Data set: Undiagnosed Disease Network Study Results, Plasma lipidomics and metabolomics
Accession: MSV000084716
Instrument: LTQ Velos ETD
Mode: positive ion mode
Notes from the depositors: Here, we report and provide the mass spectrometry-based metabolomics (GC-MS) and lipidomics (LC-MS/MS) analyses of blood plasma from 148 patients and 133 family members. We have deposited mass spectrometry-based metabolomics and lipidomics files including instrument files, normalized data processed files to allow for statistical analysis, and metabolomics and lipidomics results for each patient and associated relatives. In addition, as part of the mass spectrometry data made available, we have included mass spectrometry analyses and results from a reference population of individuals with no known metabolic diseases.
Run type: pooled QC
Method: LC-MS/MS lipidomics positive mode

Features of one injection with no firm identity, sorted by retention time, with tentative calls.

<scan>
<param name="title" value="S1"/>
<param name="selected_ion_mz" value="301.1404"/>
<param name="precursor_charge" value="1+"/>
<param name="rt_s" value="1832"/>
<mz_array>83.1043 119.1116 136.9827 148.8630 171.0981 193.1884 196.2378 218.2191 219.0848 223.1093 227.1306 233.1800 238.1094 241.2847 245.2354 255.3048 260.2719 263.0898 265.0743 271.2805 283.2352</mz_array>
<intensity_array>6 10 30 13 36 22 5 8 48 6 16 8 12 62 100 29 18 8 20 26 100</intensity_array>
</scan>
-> Ion formula probably C16H22NaO4+. A better scan would help confirm this.

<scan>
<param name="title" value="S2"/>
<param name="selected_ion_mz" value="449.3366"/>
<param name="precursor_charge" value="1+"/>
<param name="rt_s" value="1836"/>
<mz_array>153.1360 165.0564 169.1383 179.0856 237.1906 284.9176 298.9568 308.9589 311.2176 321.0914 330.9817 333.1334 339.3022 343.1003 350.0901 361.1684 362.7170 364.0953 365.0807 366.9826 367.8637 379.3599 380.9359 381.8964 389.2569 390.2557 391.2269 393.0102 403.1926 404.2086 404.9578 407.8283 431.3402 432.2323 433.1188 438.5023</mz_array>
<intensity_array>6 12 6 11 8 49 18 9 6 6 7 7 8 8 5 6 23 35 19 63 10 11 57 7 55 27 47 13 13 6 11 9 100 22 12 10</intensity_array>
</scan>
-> Ion formula probably C26H45N2O4+. A better scan would help confirm this. Some main peaks are unassigned, so the spectrum may be mixed.

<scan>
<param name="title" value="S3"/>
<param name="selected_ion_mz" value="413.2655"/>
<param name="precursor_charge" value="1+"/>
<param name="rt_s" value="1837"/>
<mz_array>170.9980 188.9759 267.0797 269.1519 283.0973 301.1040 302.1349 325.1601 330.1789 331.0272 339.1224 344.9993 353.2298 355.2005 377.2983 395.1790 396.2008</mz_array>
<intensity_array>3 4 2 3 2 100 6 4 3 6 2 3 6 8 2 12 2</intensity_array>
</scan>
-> The ion is C24H38NaO4+. This ion alone may not settle the call.

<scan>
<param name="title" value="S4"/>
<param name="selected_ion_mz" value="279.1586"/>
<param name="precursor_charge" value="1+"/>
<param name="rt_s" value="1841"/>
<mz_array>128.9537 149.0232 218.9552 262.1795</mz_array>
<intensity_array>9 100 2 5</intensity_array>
<label>"" "C8H5O3+" "" ""</label>
</scan>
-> Ion C16H23O4+, likely [M+H]+ of C16H22O4; structure open. A better scan would help confirm this. (p = 0.75).
Possible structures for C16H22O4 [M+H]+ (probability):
Dibutyl phthalate, CCCCOC(=O)c1ccccc1C(=O)OCCCC 0.25
Octyl hydrogen phthalate, CCCCCCCCOC(=O)c1ccccc1C(=O)O 0.06
Diisobutyl phthalate, CC(C)COC(=O)c1ccccc1C(=O)OCC(C)C 0.06
not listed 0.63

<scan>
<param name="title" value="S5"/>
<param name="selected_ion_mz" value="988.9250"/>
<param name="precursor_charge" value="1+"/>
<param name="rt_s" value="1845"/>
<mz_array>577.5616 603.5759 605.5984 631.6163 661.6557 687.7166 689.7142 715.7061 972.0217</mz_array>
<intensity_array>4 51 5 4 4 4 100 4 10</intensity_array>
<label>"" "" "" "" "" "" "C47H93O2+" "" ""</label>
</scan>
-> Ion formula probably C63H122NO6+.

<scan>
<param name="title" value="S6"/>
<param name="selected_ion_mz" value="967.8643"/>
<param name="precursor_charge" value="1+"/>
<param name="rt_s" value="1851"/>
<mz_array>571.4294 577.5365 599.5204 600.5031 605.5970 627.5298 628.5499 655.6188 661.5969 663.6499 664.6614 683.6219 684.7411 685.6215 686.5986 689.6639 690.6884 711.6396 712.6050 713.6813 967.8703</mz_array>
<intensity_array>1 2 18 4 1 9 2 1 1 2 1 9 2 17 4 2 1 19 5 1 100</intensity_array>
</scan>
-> Ion formula probably C63H115O6+. A better scan would help confirm this.

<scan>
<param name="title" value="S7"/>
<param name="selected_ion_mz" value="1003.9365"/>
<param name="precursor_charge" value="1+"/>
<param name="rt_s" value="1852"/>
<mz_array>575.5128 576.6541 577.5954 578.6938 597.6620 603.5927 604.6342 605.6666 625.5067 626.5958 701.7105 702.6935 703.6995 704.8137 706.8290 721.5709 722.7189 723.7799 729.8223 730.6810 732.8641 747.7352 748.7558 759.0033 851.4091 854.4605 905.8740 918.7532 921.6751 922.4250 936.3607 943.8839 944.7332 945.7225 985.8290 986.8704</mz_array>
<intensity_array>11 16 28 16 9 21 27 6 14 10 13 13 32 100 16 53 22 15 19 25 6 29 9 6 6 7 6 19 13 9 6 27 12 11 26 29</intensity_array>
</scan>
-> The ion is C63H123N2O6+. This ion alone may not settle the call.

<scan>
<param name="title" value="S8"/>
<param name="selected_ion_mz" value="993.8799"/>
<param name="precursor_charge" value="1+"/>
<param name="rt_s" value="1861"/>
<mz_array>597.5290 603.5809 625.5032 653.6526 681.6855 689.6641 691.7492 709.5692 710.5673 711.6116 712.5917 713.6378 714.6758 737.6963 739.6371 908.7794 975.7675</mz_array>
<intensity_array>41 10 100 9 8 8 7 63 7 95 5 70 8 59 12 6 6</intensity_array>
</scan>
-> The ion is C63H118NaO6+. This ion alone may not settle the call.
